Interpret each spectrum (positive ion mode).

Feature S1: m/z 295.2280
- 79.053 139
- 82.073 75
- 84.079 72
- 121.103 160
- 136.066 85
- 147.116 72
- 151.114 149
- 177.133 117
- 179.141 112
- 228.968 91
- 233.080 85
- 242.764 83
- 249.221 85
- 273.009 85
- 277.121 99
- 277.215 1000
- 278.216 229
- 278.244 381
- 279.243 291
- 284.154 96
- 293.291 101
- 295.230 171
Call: Tentative composition C18H31O3+. Observed at 8.0 min.

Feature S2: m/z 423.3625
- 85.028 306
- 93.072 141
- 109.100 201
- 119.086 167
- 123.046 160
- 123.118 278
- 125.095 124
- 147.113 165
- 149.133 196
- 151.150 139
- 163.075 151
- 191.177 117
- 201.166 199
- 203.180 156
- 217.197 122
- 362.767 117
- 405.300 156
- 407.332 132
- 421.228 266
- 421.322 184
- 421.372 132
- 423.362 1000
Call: Tentative composition C30H47O+. A better scan would help confirm this. Observed at 8.0 min.

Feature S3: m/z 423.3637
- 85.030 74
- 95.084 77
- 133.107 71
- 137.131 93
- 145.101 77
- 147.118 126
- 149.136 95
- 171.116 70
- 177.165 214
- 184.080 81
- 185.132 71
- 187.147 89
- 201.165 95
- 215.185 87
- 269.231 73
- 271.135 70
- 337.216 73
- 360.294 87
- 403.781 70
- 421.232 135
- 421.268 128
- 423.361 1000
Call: Ion formula C30H47O+; adduct and structure open. A better scan would help confirm this. Observed at 8.0 min.

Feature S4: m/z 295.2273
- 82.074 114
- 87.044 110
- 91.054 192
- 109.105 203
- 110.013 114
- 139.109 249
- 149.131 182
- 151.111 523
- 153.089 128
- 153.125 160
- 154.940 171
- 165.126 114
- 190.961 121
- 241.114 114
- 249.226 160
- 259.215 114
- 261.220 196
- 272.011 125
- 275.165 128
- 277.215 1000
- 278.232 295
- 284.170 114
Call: Ion formula C18H31O3+; adduct and structure open. Much of the strong signal is not assigned to this ion. Observed at 8.0 min.

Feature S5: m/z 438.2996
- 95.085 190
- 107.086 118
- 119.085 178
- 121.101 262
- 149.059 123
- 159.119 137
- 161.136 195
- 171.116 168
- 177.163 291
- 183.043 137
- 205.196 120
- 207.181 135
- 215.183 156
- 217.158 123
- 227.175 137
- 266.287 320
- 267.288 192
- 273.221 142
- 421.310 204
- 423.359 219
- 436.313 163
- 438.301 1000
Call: Tentative composition C21H45NO6P+. A better scan would help confirm this. Observed at 8.0 min.

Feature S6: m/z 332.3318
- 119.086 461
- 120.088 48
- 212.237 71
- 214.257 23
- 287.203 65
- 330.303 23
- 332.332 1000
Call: Ion formula C23H42N+; adduct and structure open. A better scan would help confirm this. Observed at 8.0 min.
Peak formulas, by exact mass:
119.086 C9H11+
212.237 C14H30N+
332.332 precursor

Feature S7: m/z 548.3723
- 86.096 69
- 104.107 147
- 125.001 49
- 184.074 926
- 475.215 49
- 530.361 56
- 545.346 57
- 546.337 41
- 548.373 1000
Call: A weak lead: LPC 20:2, C28H54NO7P, [M+H]+. Observed at 8.0 min.
Peak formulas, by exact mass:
86.096 C5H12N+
104.107 C5H14NO+
125.001 C2H6O4P+
184.074 C5H15NO4P+
530.361 C28H53NO6P+
548.373 precursor

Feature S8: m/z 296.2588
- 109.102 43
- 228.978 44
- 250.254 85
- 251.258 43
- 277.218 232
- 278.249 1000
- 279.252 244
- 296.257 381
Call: C18H34NO2+; most likely C18H33NO2 as [M+H]+. No structure assigned. Observed at 8.0 min.
Peak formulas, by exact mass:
109.102 C8H13+
250.254 C17H32N+
278.249 C18H32NO+
296.257 precursor

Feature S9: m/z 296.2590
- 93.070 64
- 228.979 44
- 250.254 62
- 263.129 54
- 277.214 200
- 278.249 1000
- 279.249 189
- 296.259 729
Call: C18H34NO2+; most likely C18H33NO2 as [M+H]+. No structure assigned. Observed at 8.0 min.
Peak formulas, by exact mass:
93.070 C7H9+
250.254 C17H32N+
278.249 C18H32NO+
296.259 precursor

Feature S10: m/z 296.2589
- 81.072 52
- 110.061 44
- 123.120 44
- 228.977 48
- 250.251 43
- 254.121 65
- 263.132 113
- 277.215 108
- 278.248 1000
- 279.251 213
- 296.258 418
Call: Tentative composition C18H34NO2+. Observed at 8.1 min.
Peak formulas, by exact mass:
110.061 C6H8NO+
250.251 C17H32N+
278.248 C18H32NO+
296.258 precursor

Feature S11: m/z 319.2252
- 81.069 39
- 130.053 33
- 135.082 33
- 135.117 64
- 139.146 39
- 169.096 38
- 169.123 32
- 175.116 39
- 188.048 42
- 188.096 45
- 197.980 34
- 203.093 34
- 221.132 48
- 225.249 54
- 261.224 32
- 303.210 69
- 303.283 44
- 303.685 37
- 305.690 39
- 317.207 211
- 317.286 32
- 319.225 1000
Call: Tentative composition C20H31O3+. A better scan would help confirm this. Observed at 8.1 min.

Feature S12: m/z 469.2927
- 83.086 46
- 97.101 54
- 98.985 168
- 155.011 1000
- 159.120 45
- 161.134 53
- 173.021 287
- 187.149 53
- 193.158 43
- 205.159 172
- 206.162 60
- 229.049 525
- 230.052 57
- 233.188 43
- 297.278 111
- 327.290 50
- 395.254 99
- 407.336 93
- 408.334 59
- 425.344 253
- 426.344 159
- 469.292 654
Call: A weak lead: LPG O-16:1, C22H45O8P, [M+H]+. Observed at 8.1 min.
Peak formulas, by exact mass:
83.086 C6H11+
97.101 C7H13+
98.985 H4O4P+
155.011 C3H8O5P+
173.021 C3H10O6P+
187.149 C14H19+
193.158 C13H21O+
205.159 C14H21O+
297.278 C19H37O2+
327.290 C20H39O3+
395.254 C19H40O6P+
469.292 precursor

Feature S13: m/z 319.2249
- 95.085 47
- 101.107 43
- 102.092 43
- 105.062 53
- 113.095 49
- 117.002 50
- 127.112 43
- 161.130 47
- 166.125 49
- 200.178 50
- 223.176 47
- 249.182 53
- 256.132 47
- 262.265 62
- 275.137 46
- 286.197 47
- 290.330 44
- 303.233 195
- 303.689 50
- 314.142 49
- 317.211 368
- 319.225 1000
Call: Tentative composition C20H31O3+. A better scan would help confirm this. Observed at 8.1 min.

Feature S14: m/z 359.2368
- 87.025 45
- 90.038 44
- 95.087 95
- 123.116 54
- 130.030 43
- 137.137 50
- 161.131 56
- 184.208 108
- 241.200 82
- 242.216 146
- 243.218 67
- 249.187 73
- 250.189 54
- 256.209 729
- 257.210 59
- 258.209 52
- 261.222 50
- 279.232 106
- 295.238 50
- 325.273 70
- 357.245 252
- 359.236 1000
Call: Small ions: 95.087 C7H11+. Observed at 8.1 min.

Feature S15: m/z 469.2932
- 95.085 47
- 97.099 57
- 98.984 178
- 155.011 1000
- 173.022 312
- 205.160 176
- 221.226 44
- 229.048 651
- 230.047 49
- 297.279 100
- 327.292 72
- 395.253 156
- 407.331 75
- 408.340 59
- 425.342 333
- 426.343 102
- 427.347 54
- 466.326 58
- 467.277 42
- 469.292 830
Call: A weak lead: LPG O-16:1, C22H45O8P, [M+H]+. Observed at 8.1 min.
Peak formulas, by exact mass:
95.085 C7H11+
98.984 H4O4P+
155.011 C3H8O5P+
173.022 C3H10O6P+
205.160 C14H21O+
221.226 C16H29+
229.048 C6H14O7P+
297.279 C19H37O2+
327.292 C20H39O3+
469.292 precursor

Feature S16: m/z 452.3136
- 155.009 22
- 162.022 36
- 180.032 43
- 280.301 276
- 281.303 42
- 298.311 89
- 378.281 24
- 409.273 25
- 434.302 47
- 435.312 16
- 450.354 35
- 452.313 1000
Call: C22H47NO6P+; most likely C22H46NO6P as [M+H]+. No structure assigned. Observed at 8.1 min.
Peak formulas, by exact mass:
280.301 C19H38N+
298.311 C19H40NO+
409.273 C20H42O6P+
434.302 C22H45NO5P+
452.313 precursor

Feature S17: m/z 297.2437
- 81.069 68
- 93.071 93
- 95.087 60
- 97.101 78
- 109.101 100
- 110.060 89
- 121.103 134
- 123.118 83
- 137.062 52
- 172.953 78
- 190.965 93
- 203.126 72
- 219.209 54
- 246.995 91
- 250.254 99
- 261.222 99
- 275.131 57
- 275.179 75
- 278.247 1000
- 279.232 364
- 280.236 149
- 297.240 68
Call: Tentative composition C18H33O3+. Much of the strong signal is not assigned to this ion. Observed at 8.1 min.

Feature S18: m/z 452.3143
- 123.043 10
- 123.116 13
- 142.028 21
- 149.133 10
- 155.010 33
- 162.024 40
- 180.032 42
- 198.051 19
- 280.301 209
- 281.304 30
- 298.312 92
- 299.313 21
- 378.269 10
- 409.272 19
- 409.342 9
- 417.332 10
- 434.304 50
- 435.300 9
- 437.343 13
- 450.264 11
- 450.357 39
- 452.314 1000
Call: C22H47NO6P+; most likely C22H46NO6P as [M+H]+. No structure assigned. Observed at 8.2 min.
Peak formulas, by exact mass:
123.116 C9H15+
149.133 C11H17+
155.010 C3H8O5P+
280.301 C19H38N+
298.312 C19H40NO+
409.272 C20H42O6P+
434.304 C22H45NO5P+
452.314 precursor

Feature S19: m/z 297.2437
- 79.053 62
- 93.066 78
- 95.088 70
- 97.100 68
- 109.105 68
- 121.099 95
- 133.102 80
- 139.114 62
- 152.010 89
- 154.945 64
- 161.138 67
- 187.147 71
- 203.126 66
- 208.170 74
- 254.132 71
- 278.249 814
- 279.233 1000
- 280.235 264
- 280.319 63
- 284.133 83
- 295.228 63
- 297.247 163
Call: Ion formula C18H33O3+; adduct and structure open. Observed at 8.2 min.

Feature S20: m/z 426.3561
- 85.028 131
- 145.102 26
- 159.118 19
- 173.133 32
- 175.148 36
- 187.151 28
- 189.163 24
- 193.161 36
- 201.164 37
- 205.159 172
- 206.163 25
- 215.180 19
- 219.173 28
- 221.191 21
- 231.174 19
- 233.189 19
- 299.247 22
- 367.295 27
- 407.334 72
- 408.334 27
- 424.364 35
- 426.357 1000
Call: Ion formula C25H48NO4+; adduct and structure open. Class: Fatty Acyls. A better scan would help confirm this. Observed at 8.2 min.
Peak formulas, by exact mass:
85.028 C4H5O2+
145.102 C11H13+
173.133 C13H17+
175.148 C13H19+
201.164 C15H21+
205.159 C14H21O+
215.180 C16H23+
219.173 C15H23O+
221.191 C15H25O+
231.174 C16H23O+
233.189 C16H25O+
426.357 precursor

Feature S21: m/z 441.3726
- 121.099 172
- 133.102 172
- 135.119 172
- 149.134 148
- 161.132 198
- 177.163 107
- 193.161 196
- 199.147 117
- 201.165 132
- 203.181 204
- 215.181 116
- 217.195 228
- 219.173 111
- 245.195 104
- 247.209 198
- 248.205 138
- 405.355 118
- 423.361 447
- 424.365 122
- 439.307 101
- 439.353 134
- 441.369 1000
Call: Ranked ion formulas (unconfirmed): C30H49O2+ (57% of fragment height). If C30H49O2+: main product ions: 423.361 C30H47O+, 405.355 C30H45+, 217.195 C16H25+, 215.181 C16H23+, 203.181 C15H23+, 201.165 C15H21+, 199.147 C15H19+, 177.163 C13H21+, 161.132 C12H17+, 149.134 C11H17+, 133.102 C10H13+. Mass differences fit H2O to 423.361. Observed at 8.2 min.

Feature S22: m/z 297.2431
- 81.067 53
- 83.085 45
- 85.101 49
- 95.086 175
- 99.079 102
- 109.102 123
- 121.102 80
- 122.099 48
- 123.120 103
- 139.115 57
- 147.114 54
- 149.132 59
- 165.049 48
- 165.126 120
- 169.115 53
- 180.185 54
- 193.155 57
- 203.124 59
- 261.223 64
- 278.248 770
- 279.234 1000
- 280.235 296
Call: Ion formula C18H33O3+; adduct and structure open. Observed at 8.2 min.

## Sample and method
Sample origin: Mus musculus
Acquired on: maXis
Preparation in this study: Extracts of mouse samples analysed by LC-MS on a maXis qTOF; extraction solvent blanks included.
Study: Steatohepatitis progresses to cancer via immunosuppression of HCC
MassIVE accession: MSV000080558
